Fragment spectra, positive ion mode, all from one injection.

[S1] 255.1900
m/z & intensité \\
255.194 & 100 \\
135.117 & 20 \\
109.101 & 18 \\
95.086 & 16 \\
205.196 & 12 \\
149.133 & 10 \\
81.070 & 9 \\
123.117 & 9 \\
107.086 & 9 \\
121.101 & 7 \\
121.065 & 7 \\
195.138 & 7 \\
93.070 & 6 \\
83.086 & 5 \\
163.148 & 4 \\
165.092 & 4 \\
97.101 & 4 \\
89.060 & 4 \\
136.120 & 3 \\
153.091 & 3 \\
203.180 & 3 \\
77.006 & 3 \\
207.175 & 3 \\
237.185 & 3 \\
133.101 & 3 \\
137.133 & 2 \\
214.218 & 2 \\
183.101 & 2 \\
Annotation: By mass alone: 149.133 C11H17+, 137.133 C10H17+, 135.117 C10H15+, 123.117 C9H15+, 121.101 C9H13+, 109.101 C8H13+, 107.086 C8H11+, 97.101 C7H13+, 95.086 C7H11+, 93.070 C7H9+, 83.086 C6H11+, 81.070 C6H9+. No confident formula. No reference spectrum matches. RT 10.0 min.

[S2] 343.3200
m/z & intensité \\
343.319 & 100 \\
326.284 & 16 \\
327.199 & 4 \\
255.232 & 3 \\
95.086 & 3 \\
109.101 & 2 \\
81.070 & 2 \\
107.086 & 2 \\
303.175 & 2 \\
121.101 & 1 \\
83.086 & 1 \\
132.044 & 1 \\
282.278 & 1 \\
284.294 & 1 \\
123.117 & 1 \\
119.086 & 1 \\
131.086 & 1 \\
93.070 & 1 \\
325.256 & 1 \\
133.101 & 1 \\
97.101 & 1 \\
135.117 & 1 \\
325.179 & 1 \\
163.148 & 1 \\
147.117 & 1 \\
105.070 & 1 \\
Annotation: Ion C21H43O3+, likely [M+H]+ of C21H42O3; structure open. RT 9.9 min.

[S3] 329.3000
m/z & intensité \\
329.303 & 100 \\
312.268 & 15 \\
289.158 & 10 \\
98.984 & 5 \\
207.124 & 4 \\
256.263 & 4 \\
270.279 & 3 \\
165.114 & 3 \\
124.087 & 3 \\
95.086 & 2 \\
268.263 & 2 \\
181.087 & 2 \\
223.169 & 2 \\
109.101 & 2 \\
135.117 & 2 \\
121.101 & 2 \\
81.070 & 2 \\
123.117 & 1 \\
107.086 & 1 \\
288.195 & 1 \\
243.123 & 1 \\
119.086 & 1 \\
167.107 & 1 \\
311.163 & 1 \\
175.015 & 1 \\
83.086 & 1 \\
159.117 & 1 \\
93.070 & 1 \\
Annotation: By mass alone: 123.117 C9H15+, 121.101 C9H13+, 119.086 C9H11+, 109.101 C8H13+, 107.086 C8H11+, 95.086 C7H11+, 93.070 C7H9+, 83.086 C6H11+, 81.070 C6H9+. No confident formula. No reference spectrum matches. RT 9.7 min.

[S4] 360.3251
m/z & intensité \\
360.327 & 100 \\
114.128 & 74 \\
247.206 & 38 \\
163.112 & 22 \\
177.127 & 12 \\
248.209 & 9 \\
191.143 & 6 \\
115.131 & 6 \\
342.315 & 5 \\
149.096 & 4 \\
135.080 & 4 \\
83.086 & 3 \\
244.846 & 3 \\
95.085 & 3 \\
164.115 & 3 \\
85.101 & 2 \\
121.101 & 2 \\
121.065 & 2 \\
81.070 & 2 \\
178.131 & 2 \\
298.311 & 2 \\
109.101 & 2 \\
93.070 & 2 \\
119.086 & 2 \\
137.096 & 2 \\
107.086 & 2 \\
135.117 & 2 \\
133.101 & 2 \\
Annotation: Ion C24H42NO+, likely [M+H]+ of C24H41NO; structure open. RT 9.8 min.
Annotated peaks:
  83.086 = C6H11+
  114.128 = C7H16N+
  135.080 = C9H11O+
  149.096 = C10H13O+
  163.112 = C11H15O+
  177.127 = C12H17O+
  191.143 = C13H19O+
  247.206 = C17H27O+
  342.315 = C24H40N+ loss of H2O
  360.327 = C24H42NO+ precursor

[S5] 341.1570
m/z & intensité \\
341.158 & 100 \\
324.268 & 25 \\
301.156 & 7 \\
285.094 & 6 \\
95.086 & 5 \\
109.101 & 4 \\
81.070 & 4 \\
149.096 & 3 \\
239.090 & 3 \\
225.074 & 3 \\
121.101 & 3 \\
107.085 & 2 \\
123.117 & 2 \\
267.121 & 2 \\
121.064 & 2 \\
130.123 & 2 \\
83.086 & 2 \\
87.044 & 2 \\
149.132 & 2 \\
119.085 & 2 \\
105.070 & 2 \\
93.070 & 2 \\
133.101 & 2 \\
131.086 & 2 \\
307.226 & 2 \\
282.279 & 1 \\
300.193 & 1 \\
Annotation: Neutral losses: C4H8 to 285.094. By mass alone: 149.132 C11H17+, 133.101 C10H13+, 131.086 C10H11+, 123.117 C9H15+, 121.101 C9H13+, 119.085 C9H11+, 109.101 C8H13+, 107.085 C8H11+, 105.070 C8H9+, 95.086 C7H11+, 93.070 C7H9+, 87.044 C4H7O2+, 83.086 C6H11+, 81.070 C6H9+. No confident formula. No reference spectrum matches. RT 9.7 min.

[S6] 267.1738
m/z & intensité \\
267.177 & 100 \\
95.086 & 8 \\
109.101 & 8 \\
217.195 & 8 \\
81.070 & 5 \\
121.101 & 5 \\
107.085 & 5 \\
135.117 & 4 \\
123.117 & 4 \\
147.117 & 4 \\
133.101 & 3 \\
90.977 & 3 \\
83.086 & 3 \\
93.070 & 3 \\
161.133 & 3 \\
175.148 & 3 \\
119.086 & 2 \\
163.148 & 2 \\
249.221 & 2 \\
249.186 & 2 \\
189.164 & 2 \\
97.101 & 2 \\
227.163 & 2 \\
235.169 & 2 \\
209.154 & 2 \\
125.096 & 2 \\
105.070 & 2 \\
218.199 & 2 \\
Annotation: By mass alone: 163.148 C12H19+, 161.133 C12H17+, 147.117 C11H15+, 135.117 C10H15+, 133.101 C10H13+, 123.117 C9H15+, 121.101 C9H13+, 119.086 C9H11+, 109.101 C8H13+, 107.085 C8H11+, 105.070 C8H9+, 97.101 C7H13+, 95.086 C7H11+, 93.070 C7H9+, 83.086 C6H11+, 81.070 C6H9+. No confident formula. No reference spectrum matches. RT 9.9 min.

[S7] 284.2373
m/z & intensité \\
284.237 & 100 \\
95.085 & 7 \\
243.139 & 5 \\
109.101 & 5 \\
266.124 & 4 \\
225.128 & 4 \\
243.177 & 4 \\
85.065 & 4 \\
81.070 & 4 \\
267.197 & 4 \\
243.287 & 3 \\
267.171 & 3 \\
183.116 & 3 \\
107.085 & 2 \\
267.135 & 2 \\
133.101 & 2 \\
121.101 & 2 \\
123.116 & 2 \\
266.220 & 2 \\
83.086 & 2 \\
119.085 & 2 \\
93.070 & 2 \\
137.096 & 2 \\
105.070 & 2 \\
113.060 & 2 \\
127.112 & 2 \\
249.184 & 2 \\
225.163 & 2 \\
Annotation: Tentative composition C20H30N+. RT 9.9 min.

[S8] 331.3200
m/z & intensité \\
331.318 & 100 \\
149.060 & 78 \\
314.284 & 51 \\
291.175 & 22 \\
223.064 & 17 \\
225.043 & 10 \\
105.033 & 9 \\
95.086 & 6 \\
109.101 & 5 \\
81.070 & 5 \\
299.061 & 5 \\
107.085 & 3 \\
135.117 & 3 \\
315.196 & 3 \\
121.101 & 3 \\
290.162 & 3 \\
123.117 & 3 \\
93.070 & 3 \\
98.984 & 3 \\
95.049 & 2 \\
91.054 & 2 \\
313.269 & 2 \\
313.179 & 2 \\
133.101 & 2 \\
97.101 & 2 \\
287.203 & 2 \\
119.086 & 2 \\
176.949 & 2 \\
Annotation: By mass alone: 109.101 C8H13+, 95.086 C7H11+, 81.070 C6H9+. Ranked ion formulas (unconfirmed): C20H43O3+ (66% of fragment height). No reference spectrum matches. RT 9.9 min.

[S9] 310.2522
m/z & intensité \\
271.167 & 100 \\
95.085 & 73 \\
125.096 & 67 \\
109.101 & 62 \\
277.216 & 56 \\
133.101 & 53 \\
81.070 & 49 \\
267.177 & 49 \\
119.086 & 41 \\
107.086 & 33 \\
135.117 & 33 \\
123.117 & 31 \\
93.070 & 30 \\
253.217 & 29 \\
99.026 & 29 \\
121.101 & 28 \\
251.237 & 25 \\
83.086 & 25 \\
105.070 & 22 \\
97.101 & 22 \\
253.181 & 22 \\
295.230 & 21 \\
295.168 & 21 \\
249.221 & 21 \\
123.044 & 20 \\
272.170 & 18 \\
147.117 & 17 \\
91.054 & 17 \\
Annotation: By mass alone: 147.117 C11H15+, 135.117 C10H15+, 133.101 C10H13+, 123.117 C9H15+, 121.101 C9H13+, 119.086 C9H11+, 109.101 C8H13+, 107.086 C8H11+, 105.070 C8H9+, 97.101 C7H13+, 95.085 C7H11+, 93.070 C7H9+, 91.054 C7H7+, 83.086 C6H11+, 81.070 C6H9+. No confident formula. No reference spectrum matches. RT 9.9 min.

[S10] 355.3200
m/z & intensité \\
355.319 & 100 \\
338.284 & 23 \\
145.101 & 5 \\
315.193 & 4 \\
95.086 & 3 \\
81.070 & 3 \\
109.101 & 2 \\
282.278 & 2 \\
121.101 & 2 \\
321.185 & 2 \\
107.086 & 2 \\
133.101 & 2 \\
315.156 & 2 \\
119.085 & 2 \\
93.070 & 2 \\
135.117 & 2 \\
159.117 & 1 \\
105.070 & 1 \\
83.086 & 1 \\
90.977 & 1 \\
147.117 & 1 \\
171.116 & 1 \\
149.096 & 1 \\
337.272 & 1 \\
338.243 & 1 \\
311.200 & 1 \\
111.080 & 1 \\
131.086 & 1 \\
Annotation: By mass alone: 145.101 C11H13+, 135.117 C10H15+, 133.101 C10H13+, 121.101 C9H13+, 119.085 C9H11+, 109.101 C8H13+, 107.086 C8H11+, 95.086 C7H11+, 93.070 C7H9+, 81.070 C6H9+. Ranked ion formulas (unconfirmed): C22H43O3+ (76% of fragment height). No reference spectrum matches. RT 9.9 min.

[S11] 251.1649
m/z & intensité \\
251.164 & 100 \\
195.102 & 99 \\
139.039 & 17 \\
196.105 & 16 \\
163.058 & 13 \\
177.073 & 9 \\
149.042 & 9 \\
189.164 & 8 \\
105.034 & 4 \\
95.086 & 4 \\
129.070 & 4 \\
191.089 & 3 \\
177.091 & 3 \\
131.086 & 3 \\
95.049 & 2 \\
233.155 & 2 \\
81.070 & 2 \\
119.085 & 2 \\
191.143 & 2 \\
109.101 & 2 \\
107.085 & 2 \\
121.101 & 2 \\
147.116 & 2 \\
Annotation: [M+H]+ of C15H22O3; best candidate, uncertain: 3,5-Di-Tert-Butyl-4-Hydroxybenzoic Acid, CC(C)(C)c1cc(C(=O)O)cc(C(C)(C)C)c1O. Class: Benzene and substituted derivatives. RT 9.7 min.
Structure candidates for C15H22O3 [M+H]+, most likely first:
  52% 3,5-Di-Tert-Butyl-4-Hydroxybenzoic Acid, CC(C)(C)c1cc(C(=O)O)cc(C(C)(C)C)c1O
  48% none of these
Annotated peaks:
  95.086 = C7H11+
  105.034 = C7H5O+
  139.039 = C7H7O3+
  189.164 = C14H21+ loss of CH2O3
  195.102 = C11H15O3+ loss of C4H8
  251.164 = C15H23O3+ precursor

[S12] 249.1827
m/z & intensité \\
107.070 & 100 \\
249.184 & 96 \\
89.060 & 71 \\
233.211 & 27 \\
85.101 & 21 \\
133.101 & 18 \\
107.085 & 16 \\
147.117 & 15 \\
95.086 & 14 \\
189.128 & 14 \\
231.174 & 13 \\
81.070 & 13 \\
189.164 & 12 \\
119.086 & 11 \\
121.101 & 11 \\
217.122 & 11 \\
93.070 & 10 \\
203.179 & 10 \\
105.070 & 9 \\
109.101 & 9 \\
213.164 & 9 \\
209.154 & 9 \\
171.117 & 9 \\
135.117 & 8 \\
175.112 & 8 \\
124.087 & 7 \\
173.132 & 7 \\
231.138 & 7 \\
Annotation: Tentative composition C16H25O2+. Possibly formed in the source. RT 10.0 min.
Annotated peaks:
  81.070 = C6H9+
  85.101 = C6H13+
  93.070 = C7H9+
  95.086 = C7H11+
  105.070 = C8H9+
  107.085 = C8H11+
  109.101 = C8H13+
  119.086 = C9H11+
  121.101 = C9H13+
  133.101 = C10H13+
  135.117 = C10H15+
  147.117 = C11H15+
  171.117 = C13H15+ loss of C3H10O2
  173.132 = C13H17+ loss of C3H8O2
  175.112 = C12H15O+ loss of C4H10O
  189.128 = C13H17O+ loss of C3H8O
  189.164 = C14H21+ loss of C2H4O2
  203.179 = C15H23+ loss of CH2O2
  209.154 = C13H21O2+ loss of C3H4
  213.164 = C16H21+ loss of 2 H2O
  231.174 = C16H23O+ loss of H2O
  249.184 = C16H25O2+ precursor

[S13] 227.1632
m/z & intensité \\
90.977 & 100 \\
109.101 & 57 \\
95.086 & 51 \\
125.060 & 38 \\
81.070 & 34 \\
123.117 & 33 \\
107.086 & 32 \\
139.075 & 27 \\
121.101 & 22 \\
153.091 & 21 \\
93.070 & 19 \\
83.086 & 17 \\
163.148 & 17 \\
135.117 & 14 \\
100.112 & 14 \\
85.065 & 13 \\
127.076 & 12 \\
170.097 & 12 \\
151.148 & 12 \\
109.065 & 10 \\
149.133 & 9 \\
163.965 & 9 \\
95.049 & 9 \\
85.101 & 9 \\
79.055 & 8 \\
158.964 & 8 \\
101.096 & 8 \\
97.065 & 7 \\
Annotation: Tentative composition C13H23O3+. RT 9.8 min.
Annotated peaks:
  79.055 = C6H7+
  81.070 = C6H9+
  83.086 = C6H11+
  85.065 = C5H9O+
  85.101 = C6H13+
  93.070 = C7H9+
  95.049 = C6H7O+
  95.086 = C7H11+
  97.065 = C6H9O+
  101.096 = C6H13O+
  107.086 = C8H11+
  109.065 = C7H9O+
  109.101 = C8H13+
  121.101 = C9H13+
  123.117 = C9H15+
  125.060 = C7H9O2+
  127.076 = C7H11O2+
  135.117 = C10H15+ loss of C3H8O3
  139.075 = C8H11O2+ loss of C5H12O
  149.133 = C11H17+ loss of C2H6O3
  151.148 = C11H19+ loss of C2H4O3
  153.091 = C9H13O2+ loss of C4H10O
  163.148 = C12H19+ loss of CH2O2 + H2O

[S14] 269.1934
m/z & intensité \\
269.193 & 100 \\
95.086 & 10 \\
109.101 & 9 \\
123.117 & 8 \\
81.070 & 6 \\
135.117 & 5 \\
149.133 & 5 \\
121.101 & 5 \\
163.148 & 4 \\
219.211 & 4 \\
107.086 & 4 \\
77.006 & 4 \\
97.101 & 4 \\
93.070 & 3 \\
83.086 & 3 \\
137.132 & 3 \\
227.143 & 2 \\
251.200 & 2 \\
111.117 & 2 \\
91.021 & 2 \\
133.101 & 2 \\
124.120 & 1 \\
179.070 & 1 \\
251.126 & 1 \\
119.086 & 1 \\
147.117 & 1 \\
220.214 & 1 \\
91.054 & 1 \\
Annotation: Tentative composition C16H29OS+. RT 10.0 min.
Annotated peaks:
  77.006 = C2H5OS+
  81.070 = C6H9+
  83.086 = C6H11+
  91.021 = C3H7OS+
  91.054 = C7H7+
  93.070 = C7H9+
  95.086 = C7H11+
  97.101 = C7H13+
  107.086 = C8H11+
  109.101 = C8H13+
  111.117 = C8H15+
  119.086 = C9H11+
  121.101 = C9H13+
  123.117 = C9H15+
  133.101 = C10H13+
  135.117 = C10H15+
  137.132 = C10H17+
  147.117 = C11H15+
  149.133 = C11H17+
  163.148 = C12H19+
  219.211 = C16H27+ loss of H2OS
  269.193 = C16H29OS+ precursor

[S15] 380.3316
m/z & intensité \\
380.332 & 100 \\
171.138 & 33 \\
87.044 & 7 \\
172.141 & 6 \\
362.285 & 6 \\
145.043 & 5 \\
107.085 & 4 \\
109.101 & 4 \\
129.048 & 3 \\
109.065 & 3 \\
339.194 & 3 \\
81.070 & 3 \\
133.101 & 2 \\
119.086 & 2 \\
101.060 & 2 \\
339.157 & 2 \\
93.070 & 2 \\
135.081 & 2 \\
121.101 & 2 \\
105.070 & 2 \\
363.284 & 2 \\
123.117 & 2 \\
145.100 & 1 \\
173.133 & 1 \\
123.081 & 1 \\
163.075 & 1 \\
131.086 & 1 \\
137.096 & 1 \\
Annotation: By mass alone: 133.101 C10H13+, 121.101 C9H13+, 119.086 C9H11+, 109.101 C8H13+, 107.085 C8H11+, 105.070 C8H9+, 93.070 C7H9+, 87.044 C4H7O2+, 81.070 C6H9+. No confident formula. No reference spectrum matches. RT 9.9 min.

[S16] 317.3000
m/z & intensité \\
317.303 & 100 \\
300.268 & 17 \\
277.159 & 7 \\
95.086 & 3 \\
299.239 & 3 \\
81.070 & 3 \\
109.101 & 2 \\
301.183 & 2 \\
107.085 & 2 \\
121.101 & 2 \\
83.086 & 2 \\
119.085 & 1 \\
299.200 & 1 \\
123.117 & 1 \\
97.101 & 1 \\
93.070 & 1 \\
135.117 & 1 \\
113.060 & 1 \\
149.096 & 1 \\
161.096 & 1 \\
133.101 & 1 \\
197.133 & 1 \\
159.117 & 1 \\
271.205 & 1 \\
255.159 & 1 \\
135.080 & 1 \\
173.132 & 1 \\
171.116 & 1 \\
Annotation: By mass alone: 109.101 C8H13+, 107.085 C8H11+, 97.101 C7H13+, 95.086 C7H11+, 93.070 C7H9+, 83.086 C6H11+, 81.070 C6H9+. No confident formula. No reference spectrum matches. RT 9.9 min.

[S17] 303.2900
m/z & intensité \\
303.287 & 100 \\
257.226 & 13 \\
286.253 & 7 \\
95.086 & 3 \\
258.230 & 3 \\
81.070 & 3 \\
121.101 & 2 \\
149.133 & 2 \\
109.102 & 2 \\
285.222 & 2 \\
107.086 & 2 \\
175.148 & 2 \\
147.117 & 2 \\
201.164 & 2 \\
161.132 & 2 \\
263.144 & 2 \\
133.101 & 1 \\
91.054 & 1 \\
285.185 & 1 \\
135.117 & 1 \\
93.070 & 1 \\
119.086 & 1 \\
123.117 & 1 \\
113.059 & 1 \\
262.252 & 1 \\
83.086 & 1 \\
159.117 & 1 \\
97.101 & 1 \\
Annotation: By mass alone: 97.101 C7H13+, 95.086 C7H11+, 93.070 C7H9+, 91.054 C7H7+, 83.086 C6H11+, 81.070 C6H9+. No confident formula. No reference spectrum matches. RT 9.8 min.

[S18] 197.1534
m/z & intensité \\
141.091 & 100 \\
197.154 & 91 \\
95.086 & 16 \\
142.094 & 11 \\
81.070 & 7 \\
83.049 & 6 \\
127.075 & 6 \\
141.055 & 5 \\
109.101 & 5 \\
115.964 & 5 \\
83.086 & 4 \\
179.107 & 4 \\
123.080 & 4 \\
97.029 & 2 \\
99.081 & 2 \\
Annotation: Ion C12H21O2+, likely [M+H]+ of C12H20O2; structure open. RT 9.9 min.
Annotated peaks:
  81.070 = C6H9+
  83.049 = C5H7O+
  83.086 = C6H11+
  95.086 = C7H11+
  109.101 = C8H13+ loss of C4H8O2
  127.075 = C7H11O2+ loss of C5H10
  141.091 = C8H13O2+ loss of C4H8
  197.154 = C12H21O2+ precursor

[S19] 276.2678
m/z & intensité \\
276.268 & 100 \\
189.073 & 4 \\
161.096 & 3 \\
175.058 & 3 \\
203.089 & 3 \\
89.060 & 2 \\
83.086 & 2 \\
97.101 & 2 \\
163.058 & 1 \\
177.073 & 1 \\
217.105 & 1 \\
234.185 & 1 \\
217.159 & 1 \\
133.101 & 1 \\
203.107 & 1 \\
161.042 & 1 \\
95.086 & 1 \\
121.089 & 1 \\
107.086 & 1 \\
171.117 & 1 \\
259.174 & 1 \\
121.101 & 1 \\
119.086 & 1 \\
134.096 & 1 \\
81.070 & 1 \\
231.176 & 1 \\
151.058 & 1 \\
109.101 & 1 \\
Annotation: Tentative composition C19H34N+. RT 9.9 min.

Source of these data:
Source given for the study: environmental samples
MS platform: Q Exactive
Preparation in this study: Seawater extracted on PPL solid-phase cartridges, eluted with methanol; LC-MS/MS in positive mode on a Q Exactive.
Run details: method: positive mode; extract: PPL solid-phase extraction; material: seawater dissolved organic matter
Title: Marine DOM Hawaii K-Bay Survey
MassIVE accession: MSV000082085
